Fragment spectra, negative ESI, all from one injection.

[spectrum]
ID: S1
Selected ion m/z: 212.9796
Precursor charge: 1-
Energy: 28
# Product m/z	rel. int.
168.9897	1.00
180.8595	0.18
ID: [M-H]- of C4HF7O2; best candidate, uncertain: PFBA, O=C(O)C(F)(F)C(F)(F)C(F)(F)F. Likely class: Alkyl halides. (p = 0.58). RT 626 s.
Ranked candidates for C4HF7O2 [M-H]-: PFBA, O=C(O)C(F)(F)C(F)(F)C(F)(F)F, p=58%; none of these, p=42%
Assigned peaks: 168.9897 C3F7- (loss of CO2)

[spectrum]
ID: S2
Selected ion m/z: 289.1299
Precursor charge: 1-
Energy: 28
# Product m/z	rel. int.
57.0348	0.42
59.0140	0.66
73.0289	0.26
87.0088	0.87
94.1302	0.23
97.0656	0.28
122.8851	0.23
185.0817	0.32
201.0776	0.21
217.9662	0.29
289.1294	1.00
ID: Best ion formula, uncertain: C13H21O7-. (p = 0.81). RT 623 s.
Assigned peaks: 57.0348 C3H5O-; 59.0140 C2H3O2-; 73.0289 C3H5O2-; 87.0088 C3H3O3-; 97.0656 C6H9O-; 185.0817 C9H13O4-; 201.0776 C9H13O5- (loss of C4H8O2); 289.1294 C13H21O7- precursor

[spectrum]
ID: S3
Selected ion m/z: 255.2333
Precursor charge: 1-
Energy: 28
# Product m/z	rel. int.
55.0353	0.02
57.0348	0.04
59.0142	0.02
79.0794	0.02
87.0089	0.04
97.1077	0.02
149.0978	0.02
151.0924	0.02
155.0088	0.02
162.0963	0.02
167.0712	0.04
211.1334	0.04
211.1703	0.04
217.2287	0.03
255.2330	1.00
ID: Best ion formula, uncertain: C16H31O2-. RT 625 s.

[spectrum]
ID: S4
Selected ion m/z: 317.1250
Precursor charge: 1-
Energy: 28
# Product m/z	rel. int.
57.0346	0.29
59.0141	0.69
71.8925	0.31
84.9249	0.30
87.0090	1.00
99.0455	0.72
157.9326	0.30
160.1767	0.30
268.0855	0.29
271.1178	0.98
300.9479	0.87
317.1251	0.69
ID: Best ion formula, uncertain: C14H21O8-. This scan alone may not settle the call. RT 619 s.

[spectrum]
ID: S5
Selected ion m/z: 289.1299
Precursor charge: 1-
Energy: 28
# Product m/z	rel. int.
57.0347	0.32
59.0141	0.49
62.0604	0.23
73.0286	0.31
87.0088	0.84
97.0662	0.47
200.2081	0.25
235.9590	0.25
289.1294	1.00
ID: Best ion formula, uncertain: C13H21O7-. (p = 0.81). RT 614 s.
Assigned peaks: 57.0347 C3H5O-; 59.0141 C2H3O2-; 87.0088 C3H3O3-; 97.0662 C6H9O-; 289.1294 C13H21O7- precursor

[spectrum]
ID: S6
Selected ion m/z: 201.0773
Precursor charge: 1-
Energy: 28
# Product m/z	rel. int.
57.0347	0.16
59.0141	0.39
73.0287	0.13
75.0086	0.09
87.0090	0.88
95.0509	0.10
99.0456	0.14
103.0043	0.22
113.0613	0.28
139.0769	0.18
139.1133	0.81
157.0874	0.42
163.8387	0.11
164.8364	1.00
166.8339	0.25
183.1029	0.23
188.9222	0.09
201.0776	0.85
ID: Best ion formula, uncertain: C9H13O5-. This spectrum alone may not be enough to confirm it. (p = 0.71) The spectrum may be mixed. RT 621 s.
Assigned peaks: 57.0347 C3H5O-; 59.0141 C2H3O2-; 73.0287 C3H5O2-; 75.0086 C2H3O3-; 87.0090 C3H3O3-; 95.0509 C6H7O-; 99.0456 C5H7O2-; 103.0043 C3H3O4- (loss of C6H10O); 113.0613 C6H9O2- (loss of C3H4O3); 139.0769 C8H11O2- (loss of CH2O3); 157.0874 C8H13O3- (loss of CO2); 201.0776 C9H13O5- precursor

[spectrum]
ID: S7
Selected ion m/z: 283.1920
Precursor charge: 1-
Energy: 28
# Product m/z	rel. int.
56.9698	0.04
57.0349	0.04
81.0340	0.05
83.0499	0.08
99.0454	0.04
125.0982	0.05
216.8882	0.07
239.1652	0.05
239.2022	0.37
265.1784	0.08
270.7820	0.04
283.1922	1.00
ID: Ion C16H27O4-, likely [M-H]- of C16H28O4; structure open. (p = 0.87) The spectrum may be mixed. RT 615 s.
Assigned peaks: 57.0349 C3H5O-; 81.0340 C5H5O-; 83.0499 C5H7O-; 99.0454 C5H7O2-; 125.0982 C8H13O-; 239.1652 C14H23O3- (loss of C2H4O); 239.2022 C15H27O2- (loss of CO2); 283.1922 C16H27O4- precursor

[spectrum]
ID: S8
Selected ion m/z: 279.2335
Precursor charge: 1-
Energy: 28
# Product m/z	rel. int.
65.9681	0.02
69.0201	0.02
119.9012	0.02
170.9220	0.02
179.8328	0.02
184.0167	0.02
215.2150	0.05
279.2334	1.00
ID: Best ion formula, uncertain: C18H31O2-. Possibly formed in the source. RT 624 s.

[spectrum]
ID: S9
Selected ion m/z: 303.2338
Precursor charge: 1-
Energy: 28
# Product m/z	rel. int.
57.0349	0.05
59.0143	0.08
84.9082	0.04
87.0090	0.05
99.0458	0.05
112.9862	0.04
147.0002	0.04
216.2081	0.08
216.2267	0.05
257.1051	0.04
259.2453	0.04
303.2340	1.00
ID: Best ion formula, uncertain: C20H31O2-. This scan alone may not settle the call. RT 616 s.

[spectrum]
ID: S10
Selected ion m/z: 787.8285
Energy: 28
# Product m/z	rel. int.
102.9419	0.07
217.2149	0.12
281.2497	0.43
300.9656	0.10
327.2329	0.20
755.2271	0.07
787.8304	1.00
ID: Best ion formula, uncertain: C54H107O2-. RT 624 s.

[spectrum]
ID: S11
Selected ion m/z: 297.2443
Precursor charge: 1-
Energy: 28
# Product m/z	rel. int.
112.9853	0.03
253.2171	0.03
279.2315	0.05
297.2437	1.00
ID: Composition C18H33O3-; not identified further. The spectrum may be mixed. RT 613 s.

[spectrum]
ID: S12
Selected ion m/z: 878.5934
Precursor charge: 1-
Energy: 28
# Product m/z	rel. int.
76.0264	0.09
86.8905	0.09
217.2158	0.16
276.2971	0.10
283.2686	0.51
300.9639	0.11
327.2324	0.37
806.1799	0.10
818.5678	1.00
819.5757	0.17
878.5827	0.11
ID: Composition C49H85NO10P-; not identified further. RT 623 s.

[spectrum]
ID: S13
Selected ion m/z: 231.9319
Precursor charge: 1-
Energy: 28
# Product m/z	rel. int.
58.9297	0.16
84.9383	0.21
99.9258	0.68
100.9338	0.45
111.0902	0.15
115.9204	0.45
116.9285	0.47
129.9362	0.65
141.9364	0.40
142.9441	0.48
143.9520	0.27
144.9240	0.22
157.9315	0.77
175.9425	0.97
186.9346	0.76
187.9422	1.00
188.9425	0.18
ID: Likely inorganic or metal-containing ion. (p = 0.80). RT 613 s.

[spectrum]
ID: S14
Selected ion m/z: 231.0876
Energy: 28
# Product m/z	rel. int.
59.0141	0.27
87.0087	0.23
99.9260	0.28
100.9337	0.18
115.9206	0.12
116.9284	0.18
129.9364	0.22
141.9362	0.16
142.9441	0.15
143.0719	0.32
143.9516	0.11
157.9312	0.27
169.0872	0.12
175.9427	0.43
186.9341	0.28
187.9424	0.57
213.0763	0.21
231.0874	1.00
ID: Best ion formula, uncertain: C10H15O6-. This spectrum alone may not be enough to confirm it. Much of the strong signal is not assigned to this ion. RT 615 s.

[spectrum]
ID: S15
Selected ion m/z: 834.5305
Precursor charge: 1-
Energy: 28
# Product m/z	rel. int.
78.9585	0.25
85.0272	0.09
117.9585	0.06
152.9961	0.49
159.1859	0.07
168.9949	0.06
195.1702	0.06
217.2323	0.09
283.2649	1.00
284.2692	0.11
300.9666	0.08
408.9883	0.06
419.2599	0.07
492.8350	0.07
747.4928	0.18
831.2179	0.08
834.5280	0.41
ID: Composition C46H77NO10P-; not identified further. Likely class: Glycerophospholipids. This scan alone may not settle the call. (p = 0.98). RT 627 s.
Assigned peaks: 78.9585 O3P-; 152.9961 C3H6O5P-; 283.2649 C18H35O2-; 419.2599 C28H35O3-; 834.5280 C46H77NO10P- precursor

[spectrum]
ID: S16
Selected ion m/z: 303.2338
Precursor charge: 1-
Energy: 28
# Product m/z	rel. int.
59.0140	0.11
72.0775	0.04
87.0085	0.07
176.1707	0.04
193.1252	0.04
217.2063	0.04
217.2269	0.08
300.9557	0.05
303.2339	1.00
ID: Best ion formula, uncertain: C20H31O2-. This scan alone may not settle the call. RT 625 s.

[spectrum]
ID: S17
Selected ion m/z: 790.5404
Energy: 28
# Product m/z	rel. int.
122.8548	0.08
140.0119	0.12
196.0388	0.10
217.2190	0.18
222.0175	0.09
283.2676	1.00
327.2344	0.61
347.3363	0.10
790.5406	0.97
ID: Composition C45H77NO8P-; not identified further. RT 614 s.

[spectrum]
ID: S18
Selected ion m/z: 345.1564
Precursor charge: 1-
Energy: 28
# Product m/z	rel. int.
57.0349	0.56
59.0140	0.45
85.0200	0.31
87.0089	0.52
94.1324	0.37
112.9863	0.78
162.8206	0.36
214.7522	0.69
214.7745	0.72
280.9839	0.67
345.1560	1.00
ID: Best ion formula, uncertain: C16H25O8-. This scan alone may not settle the call. Much of the strong signal is not assigned to this ion. The spectrum may be mixed. RT 620 s.

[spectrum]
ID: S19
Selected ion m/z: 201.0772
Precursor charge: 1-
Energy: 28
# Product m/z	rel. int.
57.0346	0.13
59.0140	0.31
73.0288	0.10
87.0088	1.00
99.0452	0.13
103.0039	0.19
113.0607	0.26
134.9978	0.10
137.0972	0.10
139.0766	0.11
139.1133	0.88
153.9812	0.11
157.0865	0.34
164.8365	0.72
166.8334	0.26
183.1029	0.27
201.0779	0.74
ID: Best ion formula, uncertain: C9H13O5-. This spectrum alone may not be enough to confirm it. (p = 0.71) The spectrum may be mixed. RT 612 s.
Assigned peaks: 57.0346 C3H5O-; 59.0140 C2H3O2-; 73.0288 C3H5O2-; 87.0088 C3H3O3-; 99.0452 C5H7O2-; 103.0039 C3H3O4- (loss of C6H10O); 113.0607 C6H9O2- (loss of C3H4O3); 139.0766 C8H11O2- (loss of CH2O3); 157.0865 C8H13O3- (loss of CO2); 201.0779 C9H13O5- precursor

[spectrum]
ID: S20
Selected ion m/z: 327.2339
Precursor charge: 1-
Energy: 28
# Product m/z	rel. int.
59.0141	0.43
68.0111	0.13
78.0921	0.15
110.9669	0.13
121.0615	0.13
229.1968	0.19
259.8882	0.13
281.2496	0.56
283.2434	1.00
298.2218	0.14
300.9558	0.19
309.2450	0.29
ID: Losses from the precursor: CO2 to 283.2434. By mass alone: 59.0141 C2H3O2-. RT 615 s.

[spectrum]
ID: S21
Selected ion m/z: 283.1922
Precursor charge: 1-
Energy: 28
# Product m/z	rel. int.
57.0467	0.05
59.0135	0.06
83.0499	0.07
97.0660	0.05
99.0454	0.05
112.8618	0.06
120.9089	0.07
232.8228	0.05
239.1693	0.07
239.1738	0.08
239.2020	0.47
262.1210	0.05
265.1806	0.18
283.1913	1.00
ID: Ion C16H27O4-, likely [M-H]- of C16H28O4; structure open. (p = 0.86) The spectrum may be mixed. RT 623 s.
Assigned peaks: 59.0135 C2H3O2-; 83.0499 C5H7O-; 97.0660 C6H9O-; 99.0454 C5H7O2-; 239.2020 C15H27O2- (loss of CO2); 265.1806 C16H25O3- (loss of H2O); 283.1913 C16H27O4- precursor

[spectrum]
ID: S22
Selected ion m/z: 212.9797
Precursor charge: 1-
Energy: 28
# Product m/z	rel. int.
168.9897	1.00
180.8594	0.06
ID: [M-H]- of C4HF7O2; best candidate, uncertain: PFBA, O=C(O)C(F)(F)C(F)(F)C(F)(F)F. Likely class: Alkyl halides. (p = 0.58). RT 618 s.
Ranked candidates for C4HF7O2 [M-H]-: PFBA, O=C(O)C(F)(F)C(F)(F)C(F)(F)F, p=58%; none of these, p=42%
Assigned peaks: 168.9897 C3F7- (loss of CO2)

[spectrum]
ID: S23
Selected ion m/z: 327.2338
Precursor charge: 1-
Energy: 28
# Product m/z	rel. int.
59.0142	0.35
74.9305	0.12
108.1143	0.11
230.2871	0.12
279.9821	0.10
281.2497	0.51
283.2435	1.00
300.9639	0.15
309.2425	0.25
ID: Losses from the precursor: CO2 to 283.2435. By mass alone: 59.0142 C2H3O2-. RT 624 s.

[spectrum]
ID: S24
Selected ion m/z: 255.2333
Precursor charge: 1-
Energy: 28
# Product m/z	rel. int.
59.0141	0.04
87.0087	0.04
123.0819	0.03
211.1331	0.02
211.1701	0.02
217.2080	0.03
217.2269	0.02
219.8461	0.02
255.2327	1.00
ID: Ion C16H31O2-, likely [M-H]- of C16H32O2; structure open. RT 616 s.

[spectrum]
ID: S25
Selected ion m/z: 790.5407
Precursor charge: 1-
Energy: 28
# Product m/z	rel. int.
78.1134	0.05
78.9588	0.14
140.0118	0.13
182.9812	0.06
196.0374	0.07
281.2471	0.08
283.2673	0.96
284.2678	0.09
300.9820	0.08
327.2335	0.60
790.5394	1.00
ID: Composition C45H77NO8P-; not identified further. RT 623 s.

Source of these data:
Organism or sample type: Mus musculus
Acquired on: Thermo Q Exactive HF hybrid Orbitrap
Study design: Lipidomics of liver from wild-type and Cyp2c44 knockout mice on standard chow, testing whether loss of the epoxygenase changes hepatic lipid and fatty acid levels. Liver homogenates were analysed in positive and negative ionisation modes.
Preparation in this study: Liver homogenised in PBS, SPLASH internal standards, Bligh-Dyer extraction, resuspended in methanol:chloroform 9:1; Vanquish UHPLC with Q Exactive HF, data-dependent acquisition, positive and negative ESI.
Medium: standard chow diet
Material: liver
Project: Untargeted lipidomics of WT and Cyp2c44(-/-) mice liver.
